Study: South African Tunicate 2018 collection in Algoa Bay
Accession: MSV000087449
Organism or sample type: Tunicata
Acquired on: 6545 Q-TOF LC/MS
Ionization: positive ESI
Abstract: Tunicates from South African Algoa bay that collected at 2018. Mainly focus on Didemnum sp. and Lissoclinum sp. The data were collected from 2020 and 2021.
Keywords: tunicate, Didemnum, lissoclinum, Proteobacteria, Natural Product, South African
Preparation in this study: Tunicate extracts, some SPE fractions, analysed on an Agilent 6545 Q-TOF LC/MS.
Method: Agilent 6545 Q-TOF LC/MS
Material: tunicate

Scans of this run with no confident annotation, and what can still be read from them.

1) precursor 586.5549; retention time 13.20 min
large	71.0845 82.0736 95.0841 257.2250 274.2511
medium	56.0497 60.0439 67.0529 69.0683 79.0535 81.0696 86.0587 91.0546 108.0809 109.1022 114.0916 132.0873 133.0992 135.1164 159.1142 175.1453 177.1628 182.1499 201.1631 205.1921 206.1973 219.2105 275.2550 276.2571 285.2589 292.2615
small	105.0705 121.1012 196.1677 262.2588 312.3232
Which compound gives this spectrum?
Best ion formula, uncertain: C39H72NO2+. A better scan would help confirm this.

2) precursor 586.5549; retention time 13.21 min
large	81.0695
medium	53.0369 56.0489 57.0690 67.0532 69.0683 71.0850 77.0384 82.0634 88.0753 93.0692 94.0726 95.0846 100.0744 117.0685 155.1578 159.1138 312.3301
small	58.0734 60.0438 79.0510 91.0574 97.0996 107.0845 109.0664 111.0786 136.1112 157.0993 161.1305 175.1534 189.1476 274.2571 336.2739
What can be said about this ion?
Best ion formula, uncertain: C39H72NO2+. A better scan would help confirm this. (p = 0.85).
Peaks: 107.0845 = C8H11+; 95.0846 = C7H11+; 93.0692 = C7H9+; 81.0695 = C6H9+; 77.0384 = C6H5+; 71.0850 = C5H11+; 57.0690 = C4H9+

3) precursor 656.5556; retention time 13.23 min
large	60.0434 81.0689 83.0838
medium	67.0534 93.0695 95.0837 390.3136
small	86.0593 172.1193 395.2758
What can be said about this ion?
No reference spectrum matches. No confident formula. Low-mass fragments fit 93.0695 C7H9+, 86.0593 C4H8NO+, 67.0534 C5H7+.

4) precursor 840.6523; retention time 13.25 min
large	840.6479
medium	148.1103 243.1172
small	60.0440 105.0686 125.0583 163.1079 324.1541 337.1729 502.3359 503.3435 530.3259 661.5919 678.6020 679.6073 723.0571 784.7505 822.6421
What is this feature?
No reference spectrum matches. No confident formula. Precursor loses H2O to 822.6421, C6H10O5 to 678.6020. Low-mass fragments fit 60.0440 C2H6NO+.

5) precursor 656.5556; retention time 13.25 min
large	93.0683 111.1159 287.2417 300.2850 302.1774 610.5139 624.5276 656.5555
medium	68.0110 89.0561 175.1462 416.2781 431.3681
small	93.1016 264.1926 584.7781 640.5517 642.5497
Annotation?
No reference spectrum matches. No confident formula. Precursor loses CH4O to 624.5276, C2H6O to 610.5139. Low-mass fragments fit 111.1159 C8H15+.

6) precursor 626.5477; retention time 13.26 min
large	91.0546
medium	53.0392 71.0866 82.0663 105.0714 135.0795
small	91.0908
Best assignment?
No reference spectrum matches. No confident formula. Low-mass fragments fit 91.0546 C7H7+, 53.0392 C4H5+. Commonly read as 91.0546 (benzyl or tropylium), though other structures fit.

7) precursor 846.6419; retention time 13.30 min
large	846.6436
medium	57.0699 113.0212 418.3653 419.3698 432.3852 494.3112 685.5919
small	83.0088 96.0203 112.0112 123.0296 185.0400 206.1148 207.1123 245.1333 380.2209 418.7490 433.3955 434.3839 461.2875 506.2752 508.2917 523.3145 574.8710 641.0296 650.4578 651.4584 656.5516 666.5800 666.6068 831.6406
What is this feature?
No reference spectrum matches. No confident formula. Precursor loses C6H12O6 to 666.5800. Low-mass fragments fit 57.0699 C4H9+.

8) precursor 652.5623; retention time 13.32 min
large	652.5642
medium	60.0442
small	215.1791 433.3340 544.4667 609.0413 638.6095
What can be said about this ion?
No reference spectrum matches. Tentative formulas, best first: C38H74N3O5+ (score 0.08, explains 61%). Low-mass fragments fit 60.0442 C2H6NO+.

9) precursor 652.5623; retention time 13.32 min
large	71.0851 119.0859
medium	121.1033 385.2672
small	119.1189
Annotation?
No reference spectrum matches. No confident formula. Low-mass fragments fit 119.0859 C9H11+, 71.0851 C5H11+.

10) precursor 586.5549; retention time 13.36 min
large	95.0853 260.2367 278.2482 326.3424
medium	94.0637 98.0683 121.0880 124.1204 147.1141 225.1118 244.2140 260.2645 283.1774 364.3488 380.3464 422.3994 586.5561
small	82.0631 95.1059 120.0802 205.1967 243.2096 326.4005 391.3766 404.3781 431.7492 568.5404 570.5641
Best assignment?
Best ion formula, uncertain: C39H72NO2+. (p = 0.60).
Peaks: 586.5561 = C39H72NO2+ (precursor); 422.3994 = C27H52NO2+ (C12H20 lost); 326.3424 = C21H44NO+; 278.2482 = C18H32NO+; 260.2367 = C18H30N+; 243.2096 = C18H27+; 95.0853 = C7H11+

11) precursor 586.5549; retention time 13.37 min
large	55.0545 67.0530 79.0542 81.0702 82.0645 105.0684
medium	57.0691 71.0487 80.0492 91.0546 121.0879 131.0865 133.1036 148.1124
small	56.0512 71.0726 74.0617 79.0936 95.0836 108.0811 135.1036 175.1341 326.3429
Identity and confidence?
Best ion formula, uncertain: C39H72NO2+. A better scan would help confirm this. (p = 0.80).
Peaks: 326.3429 = C21H44NO+; 91.0546 = C7H7+; 81.0702 = C6H9+; 79.0542 = C6H7+; 71.0487 = C4H7O+; 57.0691 = C4H9+; 55.0545 = C4H7+

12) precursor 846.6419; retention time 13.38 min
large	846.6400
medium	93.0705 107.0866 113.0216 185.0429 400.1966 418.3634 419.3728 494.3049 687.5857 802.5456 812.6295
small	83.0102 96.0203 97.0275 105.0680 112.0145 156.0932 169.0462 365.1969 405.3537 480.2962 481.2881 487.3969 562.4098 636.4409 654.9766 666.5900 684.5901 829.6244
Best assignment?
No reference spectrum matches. No confident formula. Precursor loses C6H10O5 to 684.5901. Low-mass fragments fit 93.0705 C7H9+.

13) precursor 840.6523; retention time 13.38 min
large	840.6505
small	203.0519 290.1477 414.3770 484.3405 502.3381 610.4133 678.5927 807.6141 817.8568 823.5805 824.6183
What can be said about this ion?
Tentatively the lipid HexCer 40:0;O4 (C46H91NO10, [M+Na]+). (p = 0.63).
Peaks: 840.6505 = C46H91NNaO10+ (precursor); 824.6183 = C45H87NNaO10+ (CH4 lost); 502.3381 = C26H48NO8+; 203.0519 = C6H12NaO6+

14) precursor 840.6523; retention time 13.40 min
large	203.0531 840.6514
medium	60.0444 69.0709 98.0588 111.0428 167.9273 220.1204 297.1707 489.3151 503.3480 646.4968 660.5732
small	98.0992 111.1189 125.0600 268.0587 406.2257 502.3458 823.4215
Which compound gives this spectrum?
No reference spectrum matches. No confident formula. Low-mass fragments fit 125.0600 C7H9O2+, 60.0444 C2H6NO+.

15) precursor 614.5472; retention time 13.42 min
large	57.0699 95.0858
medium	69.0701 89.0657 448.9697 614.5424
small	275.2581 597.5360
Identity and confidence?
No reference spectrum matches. Tentative formulas, best first: C40H72NO3+ (score 0.23, explains 68%). Low-mass fragments fit 95.0858 C7H11+, 69.0701 C5H9+, 57.0699 C4H9+.
